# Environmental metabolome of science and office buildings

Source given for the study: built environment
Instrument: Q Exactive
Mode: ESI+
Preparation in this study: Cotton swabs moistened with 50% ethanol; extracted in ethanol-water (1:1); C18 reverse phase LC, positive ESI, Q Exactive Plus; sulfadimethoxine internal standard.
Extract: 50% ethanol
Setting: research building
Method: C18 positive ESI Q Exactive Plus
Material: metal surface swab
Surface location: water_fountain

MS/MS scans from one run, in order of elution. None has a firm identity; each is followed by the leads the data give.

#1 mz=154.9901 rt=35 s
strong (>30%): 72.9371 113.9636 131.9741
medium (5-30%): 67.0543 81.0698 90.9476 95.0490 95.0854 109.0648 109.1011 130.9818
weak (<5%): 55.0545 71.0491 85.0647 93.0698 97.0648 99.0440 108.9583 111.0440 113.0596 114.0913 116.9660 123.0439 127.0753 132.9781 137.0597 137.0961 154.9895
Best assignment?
Probably not a sample metabolite as such: iron adduct ion, FeC4H7N2O+.

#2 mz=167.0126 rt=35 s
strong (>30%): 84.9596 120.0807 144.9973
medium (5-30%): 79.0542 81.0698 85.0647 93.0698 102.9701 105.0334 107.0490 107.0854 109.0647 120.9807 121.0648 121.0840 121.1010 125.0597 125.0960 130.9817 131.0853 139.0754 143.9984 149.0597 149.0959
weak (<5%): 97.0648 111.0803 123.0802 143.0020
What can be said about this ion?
Reads as inorganic or metal-containing ion. A better scan would help confirm this.

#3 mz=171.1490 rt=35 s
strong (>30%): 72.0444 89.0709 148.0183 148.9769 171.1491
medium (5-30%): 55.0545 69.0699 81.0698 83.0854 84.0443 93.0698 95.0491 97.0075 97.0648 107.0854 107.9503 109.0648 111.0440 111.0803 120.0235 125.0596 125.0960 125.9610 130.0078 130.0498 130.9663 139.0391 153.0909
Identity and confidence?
Composition C9H19N2O+; not identified further. A better scan would help confirm this. Some main peaks are unassigned, so the spectrum may be mixed.

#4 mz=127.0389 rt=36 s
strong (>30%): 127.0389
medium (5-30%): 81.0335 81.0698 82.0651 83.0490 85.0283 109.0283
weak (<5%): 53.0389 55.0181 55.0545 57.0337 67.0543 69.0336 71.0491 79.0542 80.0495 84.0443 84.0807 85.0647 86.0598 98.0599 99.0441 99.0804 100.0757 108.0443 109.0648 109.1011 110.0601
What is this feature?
Composition C6H7O3+; not identified further.
Peaks: 53.0389 C4H5+ (loss of C2H2O3); 55.0181 C3H3O+ (loss of C3H4O2); 55.0545 C4H7+ (loss of C2O3); 57.0337 C3H5O+ (loss of C3H2O2); 69.0336 C4H5O+ (loss of C2H2O2); 71.0491 C4H7O+ (loss of C2O2); 81.0335 C5H5O+ (loss of CH2O2); 83.0490 C5H7O+ (loss of CO2); 85.0283 C4H5O2+ (loss of C2H2O); 99.0441 C5H7O2+ (loss of CO); 109.0283 C6H5O2+ (loss of H2O); 127.0389 precursor

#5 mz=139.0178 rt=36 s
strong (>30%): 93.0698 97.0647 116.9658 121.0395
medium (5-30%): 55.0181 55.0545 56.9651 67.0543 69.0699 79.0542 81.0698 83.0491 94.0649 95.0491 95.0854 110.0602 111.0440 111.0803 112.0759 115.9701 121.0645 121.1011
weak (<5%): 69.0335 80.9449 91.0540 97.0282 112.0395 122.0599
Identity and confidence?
Small ions: 55.0545 C4H7+.

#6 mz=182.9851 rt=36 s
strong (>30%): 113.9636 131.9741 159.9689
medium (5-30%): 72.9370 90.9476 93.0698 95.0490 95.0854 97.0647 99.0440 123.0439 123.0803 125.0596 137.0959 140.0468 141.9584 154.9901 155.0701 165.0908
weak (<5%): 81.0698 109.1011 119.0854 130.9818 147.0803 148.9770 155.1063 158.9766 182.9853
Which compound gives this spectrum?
Probably not a sample metabolite as such: iron adduct ion, FeC5H7N2O2+. A better scan would help confirm this.

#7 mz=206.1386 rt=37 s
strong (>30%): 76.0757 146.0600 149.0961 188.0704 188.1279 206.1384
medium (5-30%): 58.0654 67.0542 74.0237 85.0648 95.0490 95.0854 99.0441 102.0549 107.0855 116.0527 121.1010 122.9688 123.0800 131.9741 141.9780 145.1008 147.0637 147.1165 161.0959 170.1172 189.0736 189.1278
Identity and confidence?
Likely Dexpanthenol, CC(C)(CO)C(O)C(=O)NCCCO or a close isomer (C9H19NO4, [M+H]+).
Possible structures for C9H19NO4 [M+H]+ (probability): Dexpanthenol, CC(C)(CO)C(O)C(=O)NCCCO (0.47); 4,4-dihydroxy-N-(3-hydroxypropyl)-3,3-dimethylbutanamide, CC(C)(CC(=O)NCCCO)C(O)O (0.03); not listed (0.50)
Peaks: 58.0654 C3H8N+; 67.0542 C5H7+; 74.0237 C2H4NO2+; 76.0757 C3H10NO+; 85.0648 C5H9O+; 95.0490 C6H7O+; 95.0854 C7H11+; 99.0441 C5H7O2+; 102.0549 C4H8NO2+; 107.0855 C8H11+ (loss of CH9NO4); 123.0800 C8H11O+ (loss of CH9NO3); 170.1172 C9H16NO2+ (loss of 2 H2O); 188.1279 C9H18NO3+ (loss of H2O); 206.1384 precursor

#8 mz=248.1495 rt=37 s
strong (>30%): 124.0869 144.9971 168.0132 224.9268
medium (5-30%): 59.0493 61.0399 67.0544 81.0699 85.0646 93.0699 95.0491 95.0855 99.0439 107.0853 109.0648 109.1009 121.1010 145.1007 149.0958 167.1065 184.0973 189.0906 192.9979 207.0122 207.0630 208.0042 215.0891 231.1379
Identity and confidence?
Best ion formula, uncertain: C11H22NO5+. A better scan would help confirm this.

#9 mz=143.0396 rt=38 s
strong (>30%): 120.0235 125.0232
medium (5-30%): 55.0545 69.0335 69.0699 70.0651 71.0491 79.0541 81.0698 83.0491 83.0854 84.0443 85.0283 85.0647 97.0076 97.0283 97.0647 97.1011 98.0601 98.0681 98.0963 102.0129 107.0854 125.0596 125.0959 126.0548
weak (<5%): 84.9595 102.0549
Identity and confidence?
Small ions: 98.0601 C5H8NO+, 97.0647 C6H9O+, 84.0443 C4H6NO+, 83.0491 C5H7O+, 81.0698 C6H9+, 79.0541 C6H7+, 71.0491 C4H7O+, 70.0651 C4H8N+, 69.0699 C5H9+, 69.0335 C4H5O+.

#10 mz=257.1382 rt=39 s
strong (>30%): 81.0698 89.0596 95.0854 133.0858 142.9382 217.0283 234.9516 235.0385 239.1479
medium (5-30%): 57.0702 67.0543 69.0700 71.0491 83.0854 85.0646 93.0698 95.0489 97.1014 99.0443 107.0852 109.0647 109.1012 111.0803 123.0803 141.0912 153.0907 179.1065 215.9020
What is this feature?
Best ion formula, uncertain: C13H21O5+.
Peaks: 57.0702 C4H9+; 67.0543 C5H7+; 69.0700 C5H9+; 71.0491 C4H7O+; 81.0698 C6H9+; 83.0854 C6H11+; 85.0646 C5H9O+; 89.0596 C4H9O2+; 93.0698 C7H9+; 95.0489 C6H7O+; 95.0854 C7H11+; 97.1014 C7H13+; 99.0443 C5H7O2+; 107.0852 C8H11+; 109.0647 C7H9O+; 109.1012 C8H13+; 111.0803 C7H11O+; 123.0803 C8H11O+; 133.0858 C6H13O3+; 141.0912 C8H13O2+; 153.0907 C9H13O2+; 179.1065 C11H15O2+ (loss of C2H6O3)

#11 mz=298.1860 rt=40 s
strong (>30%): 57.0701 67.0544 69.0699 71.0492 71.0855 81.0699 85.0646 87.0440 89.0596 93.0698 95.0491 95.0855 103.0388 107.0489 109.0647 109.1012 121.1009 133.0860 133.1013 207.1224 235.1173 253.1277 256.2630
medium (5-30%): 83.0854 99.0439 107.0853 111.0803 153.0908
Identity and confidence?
C12H28NO7+; most likely C12H24O7 as [M+NH4]+. No structure assigned. A better scan would help confirm this.
Peaks: 57.0701 C4H9+; 67.0544 C5H7+; 69.0699 C5H9+; 71.0492 C4H7O+; 71.0855 C5H11+; 81.0699 C6H9+; 83.0854 C6H11+; 85.0646 C5H9O+; 87.0440 C4H7O2+; 89.0596 C4H9O2+; 93.0698 C7H9+; 95.0491 C6H7O+; 95.0855 C7H11+; 99.0439 C5H7O2+; 103.0388 C4H7O3+; 107.0489 C7H7O+; 107.0853 C8H11+; 109.0647 C7H9O+; 109.1012 C8H13+; 111.0803 C7H11O+; 133.0860 C6H13O3+; 133.1013 C10H13+; 153.0908 C9H13O2+; 207.1224 C9H19O5+ (loss of C3H9NO2); 235.1173 C10H19O6+ (loss of C2H9NO); 253.1277 C10H21O7+ (loss of C2H7N)

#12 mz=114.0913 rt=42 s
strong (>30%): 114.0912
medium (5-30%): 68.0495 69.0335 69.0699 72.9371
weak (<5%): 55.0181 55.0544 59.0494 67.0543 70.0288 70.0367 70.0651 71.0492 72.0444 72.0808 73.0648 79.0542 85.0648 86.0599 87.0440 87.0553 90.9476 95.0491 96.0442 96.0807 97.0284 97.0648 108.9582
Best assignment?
C6H12NO+; most likely C6H11NO as [M+H]+. No structure assigned.
Possible structures (probability): Caprolactam, OC1=NCCCCC1 as [M+H]+ (0.44); Aminocaproic acid, NCCCCCC(=O)O as [M+H-H2O]+ (0.04); not listed (0.52)
Peaks: 55.0181 C3H3O+ (loss of C3H9N); 55.0544 C4H7+ (loss of C2H5NO); 59.0494 C3H7O+ (loss of C3H5N); 67.0543 C5H7+ (loss of CH5NO); 68.0495 C4H6N+ (loss of C2H6O); 69.0335 C4H5O+ (loss of C2H7N); 69.0699 C5H9+ (loss of CH3NO); 70.0288 C3H4NO+ (loss of C3H8); 70.0651 C4H8N+ (loss of C2H4O); 71.0492 C4H7O+ (loss of C2H5N); 72.0444 C3H6NO+ (loss of C3H6); 72.0808 C4H10N+ (loss of C2H2O); 73.0648 C4H9O+ (loss of C2H3N); 79.0542 C6H7+ (loss of H2O + NH3); 85.0648 C5H9O+ (loss of CH3N); 86.0599 C4H8NO+ (loss of C2H4); 96.0807 C6H10N+ (loss of H2O); 97.0648 C6H9O+ (loss of NH3); 114.0912 precursor

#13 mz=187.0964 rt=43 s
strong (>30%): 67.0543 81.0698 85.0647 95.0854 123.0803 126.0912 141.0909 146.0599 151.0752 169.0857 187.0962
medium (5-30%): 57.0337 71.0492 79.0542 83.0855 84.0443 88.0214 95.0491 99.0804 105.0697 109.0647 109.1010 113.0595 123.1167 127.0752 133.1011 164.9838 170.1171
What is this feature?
C9H15O4+; most likely C9H14O4 as [M+H]+. No structure assigned.
Peaks: 57.0337 C3H5O+; 67.0543 C5H7+; 71.0492 C4H7O+; 79.0542 C6H7+; 81.0698 C6H9+; 83.0855 C6H11+; 85.0647 C5H9O+; 95.0491 C6H7O+ (loss of C3H8O3); 95.0854 C7H11+ (loss of C2H4O4); 99.0804 C6H11O+ (loss of C3H4O3); 105.0697 C8H9+ (loss of CH6O4); 109.0647 C7H9O+ (loss of C2H6O3); 109.1010 C8H13+ (loss of CH2O4); 113.0595 C6H9O2+ (loss of C3H6O2); 123.0803 C8H11O+ (loss of CH2O2 + H2O); 127.0752 C7H11O2+ (loss of C2H4O2); 141.0909 C8H13O2+ (loss of CH2O2); 151.0752 C9H11O2+ (loss of 2 H2O); 169.0857 C9H13O3+ (loss of H2O); 187.0962 precursor

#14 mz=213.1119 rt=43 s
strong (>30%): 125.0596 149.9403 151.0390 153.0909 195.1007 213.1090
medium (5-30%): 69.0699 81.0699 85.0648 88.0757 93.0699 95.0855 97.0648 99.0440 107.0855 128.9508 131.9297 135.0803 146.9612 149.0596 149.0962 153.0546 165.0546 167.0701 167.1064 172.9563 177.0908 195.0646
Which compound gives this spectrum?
C11H17O4+; most likely C11H16O4 as [M+H]+. No structure assigned.
Peaks: 69.0699 C5H9+; 81.0699 C6H9+; 85.0648 C5H9O+; 93.0699 C7H9+; 95.0855 C7H11+; 97.0648 C6H9O+; 99.0440 C5H7O2+; 107.0855 C8H11+; 125.0596 C7H9O2+ (loss of C4H8O2); 135.0803 C9H11O+ (loss of C2H6O3); 149.0596 C9H9O2+ (loss of C2H8O2); 149.0962 C10H13O+ (loss of CH2O2 + H2O); 151.0390 C8H7O3+ (loss of C3H10O); 153.0546 C8H9O3+ (loss of C3H8O); 153.0909 C9H13O2+ (loss of C2H4O2); 165.0546 C9H9O3+ (loss of C2H8O); 167.0701 C9H11O3+ (loss of C2H6O); 167.1064 C10H15O2+ (loss of CH2O2); 177.0908 C11H13O2+ (loss of 2 H2O); 195.1007 C11H15O3+ (loss of H2O)

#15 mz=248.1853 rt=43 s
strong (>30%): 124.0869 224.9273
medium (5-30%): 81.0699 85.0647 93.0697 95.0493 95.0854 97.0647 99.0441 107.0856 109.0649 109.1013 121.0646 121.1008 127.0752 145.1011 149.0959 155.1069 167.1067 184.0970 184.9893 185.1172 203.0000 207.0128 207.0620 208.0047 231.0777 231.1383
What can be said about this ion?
Best ion formula, uncertain: C12H26NO4+.

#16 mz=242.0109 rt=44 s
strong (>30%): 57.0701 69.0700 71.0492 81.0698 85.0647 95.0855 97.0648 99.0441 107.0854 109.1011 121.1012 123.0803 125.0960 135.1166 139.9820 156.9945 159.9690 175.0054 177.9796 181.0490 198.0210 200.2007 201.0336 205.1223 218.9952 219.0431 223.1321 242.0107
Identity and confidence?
Probably not a sample metabolite as such: iron adduct ion, FeC8H12NO4+. A better scan would help confirm this.

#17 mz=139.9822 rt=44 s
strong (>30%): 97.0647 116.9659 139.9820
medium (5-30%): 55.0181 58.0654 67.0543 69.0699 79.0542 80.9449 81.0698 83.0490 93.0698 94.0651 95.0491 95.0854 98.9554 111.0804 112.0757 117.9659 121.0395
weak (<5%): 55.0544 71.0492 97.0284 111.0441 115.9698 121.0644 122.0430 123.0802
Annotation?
No confident match or formula.

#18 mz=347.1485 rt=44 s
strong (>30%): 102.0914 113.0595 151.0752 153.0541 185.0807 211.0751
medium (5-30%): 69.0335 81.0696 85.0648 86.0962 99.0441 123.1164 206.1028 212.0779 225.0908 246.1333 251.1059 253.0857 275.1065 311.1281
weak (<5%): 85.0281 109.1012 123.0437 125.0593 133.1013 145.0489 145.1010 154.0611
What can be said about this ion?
Best ion formula, uncertain: C19H23O6+. The call may need more than this one scan.
Possible structures for C19H22O6 [M+H]+ (probability): Oc1ccc2cc1-c1cc(ccc1O)CC(O)C(O)CC(O)C(O)C2 (0.19); Oc1ccc2cc1-c1cc(ccc1O)CC(O)C(O)C(O)CC(O)C2 (0.04); not listed (0.77)
Peaks: 69.0335 C4H5O+; 81.0696 C6H9+; 85.0281 C4H5O2+; 85.0648 C5H9O+; 99.0441 C5H7O2+; 109.1012 C8H13+; 113.0595 C6H9O2+; 123.0437 C7H7O2+; 123.1164 C9H15+; 125.0593 C7H9O2+; 133.1013 C10H13+; 145.0489 C6H9O4+; 145.1010 C11H13+; 151.0752 C9H11O2+; 153.0541 C8H9O3+; 185.0807 C9H13O4+; 211.0751 C14H11O2+; 225.0908 C15H13O2+; 251.1059 C17H15O2+ (loss of C2H8O4); 253.0857 C16H13O3+ (loss of C3H10O3); 275.1065 C19H15O2+ (loss of H8O4); 311.1281 C19H19O4+ (loss of 2 H2O)

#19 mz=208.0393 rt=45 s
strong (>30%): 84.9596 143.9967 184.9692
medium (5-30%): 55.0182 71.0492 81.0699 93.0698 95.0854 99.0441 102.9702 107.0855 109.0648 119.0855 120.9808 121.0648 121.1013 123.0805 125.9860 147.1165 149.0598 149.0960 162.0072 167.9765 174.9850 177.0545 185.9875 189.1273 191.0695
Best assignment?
Small ions: 71.0492 C4H7O+, 55.0182 C3H3O+.
